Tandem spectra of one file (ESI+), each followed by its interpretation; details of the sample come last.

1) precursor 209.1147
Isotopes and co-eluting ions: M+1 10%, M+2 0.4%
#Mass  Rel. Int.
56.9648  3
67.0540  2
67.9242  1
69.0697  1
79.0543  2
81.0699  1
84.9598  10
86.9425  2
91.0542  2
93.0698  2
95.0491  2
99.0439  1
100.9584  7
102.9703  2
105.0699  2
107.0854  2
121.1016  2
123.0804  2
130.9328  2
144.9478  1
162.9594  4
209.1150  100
Best ion formula, uncertain: C10H18NaO3+. Retention 338 s. Energy setting: 60.

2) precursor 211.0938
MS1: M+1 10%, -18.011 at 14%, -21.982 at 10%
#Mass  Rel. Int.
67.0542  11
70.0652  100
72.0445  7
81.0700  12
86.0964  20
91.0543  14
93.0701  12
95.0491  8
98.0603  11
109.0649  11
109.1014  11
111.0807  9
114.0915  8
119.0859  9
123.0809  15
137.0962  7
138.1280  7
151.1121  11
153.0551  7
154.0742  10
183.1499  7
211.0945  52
Fragments with one fitting formula: 153.0551 C8H9O3+, 111.0807 C7H11O+, 109.1014 C8H13+, 81.0700 C6H9+, 72.0445 C3H6NO+, 70.0652 C4H8N+, 67.0542 C5H7+. Often a marker: 70.0652 (proline immonium); isomers are possible. No formula scored well. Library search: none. Retention 338 s. Energy setting: 60.

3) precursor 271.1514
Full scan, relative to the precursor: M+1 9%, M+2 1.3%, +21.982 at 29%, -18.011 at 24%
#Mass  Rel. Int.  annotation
56.9649  11
67.0541  8  C5H7+
69.0698  8  C5H9+
70.0653  13  C4H8N+
79.0543  9  C6H7+ (C4H12N6O3 lost)
81.0699  12  C6H9+ (C4H10N6O3 lost)
84.9598  15
85.0284  7  C4H5O2+ (C6H14N6O lost)
86.0966  6  C5H12N+ (C5H7N5O3 lost)
91.0543  9
95.0473  8  C4H5N3+•
95.0857  10
109.0645  6
109.1016  7
116.0708  11  C5H10NO2+ (C5H9N5O lost)
123.0421  10
123.0809  9
138.0655  11  C6H8N3O+ (C4H11N3O2 lost)
139.0732  46
181.0833  36  C6H9N6O+ (C4H10O2 lost)
183.0635  20
271.1518  100  precursor
Best ion formula, uncertain: C10H19N6O3+. The call may need more than this one scan. Retention 337 s. Energy setting: 60.

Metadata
Organism: Cormus domestica
Instrument: Thermo Q Exactive Orbitrap
Sample metadata: method: positive mode, data-dependent top5 MS2; time: T1 (harvest ripening stage 1); material: fruit; extract: ethanol:water 4:1; chromatography: Reversed phase; ACQUITY UPLC BEH C18 (100 x 2.1mm,1.7um)
Title: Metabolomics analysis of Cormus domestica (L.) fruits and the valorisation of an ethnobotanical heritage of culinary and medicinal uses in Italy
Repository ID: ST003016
